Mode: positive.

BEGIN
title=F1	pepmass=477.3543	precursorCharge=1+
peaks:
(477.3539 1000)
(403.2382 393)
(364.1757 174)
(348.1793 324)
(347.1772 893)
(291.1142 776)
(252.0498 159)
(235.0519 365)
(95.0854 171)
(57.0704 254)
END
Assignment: Tentative composition C27H50NaO5+. A better scan would help confirm this. Some main peaks are unassigned, so the spectrum may be mixed. Eluted at 5.7 min.

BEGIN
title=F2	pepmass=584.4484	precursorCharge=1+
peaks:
(293.1745 1000) [C17H25O4+]
(275.1638 397) [C17H23O3+]
(195.1014 673) [C11H15O3+]
(183.1013 455) [C10H15O3+]
(167.1065 459) [C10H15O2+]
(163.1116 617) [C11H15O+]
(149.0960 646) [C10H13O+]
(145.1011 435) [C11H13+]
(99.0441 331) [C5H7O2+]
(81.0700 498) [C6H9+]
END
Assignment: Tentative composition C33H62NO7+. Estimated probability 0.58. Eluted at 5.7 min.

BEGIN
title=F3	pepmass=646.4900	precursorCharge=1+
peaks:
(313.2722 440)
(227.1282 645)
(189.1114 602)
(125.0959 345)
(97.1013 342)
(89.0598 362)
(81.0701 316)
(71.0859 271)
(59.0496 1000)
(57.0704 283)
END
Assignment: Tentative formulas, best first: C35H68NO9+ 0.68. Assuming C35H68NO9+: fragment formulas: 313.2722 C19H37O3+, 227.1282 C12H19O4+, 189.1114 C9H17O4+, 125.0959 C8H13O+, 97.1013 C7H13+, 81.0701 C6H9+, 71.0859 C5H11+, 59.0496 C3H7O+, 57.0704 C4H9+. Eluted at 5.7 min.

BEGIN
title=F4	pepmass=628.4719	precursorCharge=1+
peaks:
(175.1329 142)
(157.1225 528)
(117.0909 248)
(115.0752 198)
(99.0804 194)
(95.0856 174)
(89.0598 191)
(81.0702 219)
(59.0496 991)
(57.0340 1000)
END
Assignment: Tentative formulas, best first: C34H66N3O5S+ 0.17. Low-mass fragments fit 157.1225 C9H17O2+, 95.0856 C7H11+, 89.0598 C4H9O2+, 81.0702 C6H9+, 59.0496 C3H7O+, 57.0340 C3H5O+. Possible markers: 89.0598 (polyethylene glycol unit). Eluted at 5.7 min.

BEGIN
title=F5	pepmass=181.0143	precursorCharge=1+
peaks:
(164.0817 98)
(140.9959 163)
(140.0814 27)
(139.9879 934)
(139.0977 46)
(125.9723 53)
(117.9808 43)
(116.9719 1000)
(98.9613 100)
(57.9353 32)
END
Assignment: Likely nickel adduct ion: NiC6H9N3+. Estimated probability 0.54. Eluted at 5.8 min.

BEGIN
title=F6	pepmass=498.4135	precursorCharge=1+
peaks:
(211.1330 723) [C12H19O3+]
(193.1222 786) [C12H17O2+]
(175.1120 580) [C12H15O+]
(133.1011 486) [C10H13+]
(119.0854 188) [C9H11+]
(113.0596 334) [C6H9O2+]
(101.0596 392) [C5H9O2+]
(99.0440 1000) [C5H7O2+]
(87.0442 352) [C4H7O2+]
(85.0649 256) [C5H9O+]
END
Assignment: Tentative composition C29H56NO5+. This ion alone may not settle the call. Estimated probability 0.54. Eluted at 5.8 min.

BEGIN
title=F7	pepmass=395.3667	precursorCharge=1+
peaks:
(395.3684 1000) [C29H47+ (precursor)]
(159.1168 629) [C12H15+]
(147.1168 375) [C11H15+]
(145.1011 727) [C11H13+]
(133.1011 491) [C10H13+]
(107.0856 281) [C8H11+]
(95.0855 355) [C7H11+]
(81.0700 701) [C6H9+]
(71.0858 327) [C5H11+]
(57.0704 357) [C4H9+]
END
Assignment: Ion C29H47+, likely [M+H-2H2O]+ of C29H50O2; structure open. Likely class: Steroids and steroid derivatives. Estimated probability 0.86. Eluted at 5.8 min.

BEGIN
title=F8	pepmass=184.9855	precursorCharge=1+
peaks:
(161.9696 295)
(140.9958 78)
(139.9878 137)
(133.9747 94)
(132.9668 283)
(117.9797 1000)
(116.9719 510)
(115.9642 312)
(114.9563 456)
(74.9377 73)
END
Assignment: Reads as inorganic or metal-containing ion. Estimated probability 0.80. Eluted at 5.8 min.

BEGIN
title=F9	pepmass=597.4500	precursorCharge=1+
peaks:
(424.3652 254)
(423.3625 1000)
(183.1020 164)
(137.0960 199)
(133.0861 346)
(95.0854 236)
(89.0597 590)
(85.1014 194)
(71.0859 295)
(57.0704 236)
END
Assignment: Low-mass fragments fit 133.0861 C6H13O3+, 95.0854 C7H11+, 89.0597 C4H9O2+, 85.1014 C6H13+, 71.0859 C5H11+, 57.0704 C4H9+. Possible markers: 133.0861 (polyethylene glycol unit), 89.0597 (polyethylene glycol unit). Eluted at 5.8 min.

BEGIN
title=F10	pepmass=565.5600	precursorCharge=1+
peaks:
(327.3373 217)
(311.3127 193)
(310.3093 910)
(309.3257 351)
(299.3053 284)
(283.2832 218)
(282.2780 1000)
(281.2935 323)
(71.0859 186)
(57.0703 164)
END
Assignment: Low-mass fragments fit 71.0859 C5H11+, 57.0703 C4H9+. Eluted at 5.8 min.

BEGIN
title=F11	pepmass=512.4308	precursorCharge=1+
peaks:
(211.1329 793) [C12H19O3+]
(193.1223 732) [C12H17O2+]
(175.1118 546) [C12H15O+]
(147.1167 179) [C11H15+]
(133.1011 449) [C10H13+]
(129.0546 154) [C6H9O3+]
(113.0597 328) [C6H9O2+]
(101.0597 384) [C5H9O2+]
(99.0441 1000) [C5H7O2+]
(85.0649 312) [C5H9O+]
END
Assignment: Ion C30H58NO5+, likely [M+NH4]+ of C30H54O5; structure open. Estimated probability 0.77. Eluted at 5.9 min.

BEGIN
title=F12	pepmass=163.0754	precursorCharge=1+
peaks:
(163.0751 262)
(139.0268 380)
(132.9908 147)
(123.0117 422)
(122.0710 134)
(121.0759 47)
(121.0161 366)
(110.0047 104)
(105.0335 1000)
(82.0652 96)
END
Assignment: The ion is C10H11O2+. Eluted at 5.9 min.

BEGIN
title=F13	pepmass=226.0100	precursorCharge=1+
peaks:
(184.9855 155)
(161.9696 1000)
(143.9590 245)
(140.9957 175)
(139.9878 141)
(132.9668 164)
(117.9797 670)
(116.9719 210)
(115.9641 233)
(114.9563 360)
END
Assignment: Reads as inorganic or metal-containing ion. Estimated probability 0.80. Eluted at 5.9 min.

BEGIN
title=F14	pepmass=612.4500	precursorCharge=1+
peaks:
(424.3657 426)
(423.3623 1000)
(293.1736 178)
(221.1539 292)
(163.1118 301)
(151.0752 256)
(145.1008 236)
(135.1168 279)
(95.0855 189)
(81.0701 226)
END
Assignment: Low-mass fragments fit 145.1008 C11H13+, 135.1168 C10H15+, 95.0855 C7H11+, 81.0701 C6H9+. Eluted at 5.9 min.

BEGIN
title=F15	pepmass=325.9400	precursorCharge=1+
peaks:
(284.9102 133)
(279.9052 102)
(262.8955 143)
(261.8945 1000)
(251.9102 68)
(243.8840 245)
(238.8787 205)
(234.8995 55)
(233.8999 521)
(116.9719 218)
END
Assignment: Reads as inorganic or metal-containing ion. Estimated probability 0.80. Eluted at 5.9 min.

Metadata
Organism or sample type: Homo sapiens
Mass spectrometer: Q Exactive
Extract: ethanol-water (9:1)
Method: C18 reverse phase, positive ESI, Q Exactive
Material: arm skin swab
Time: day 6
Tags: SEED, untargeted metabolomics, fecal
MassIVE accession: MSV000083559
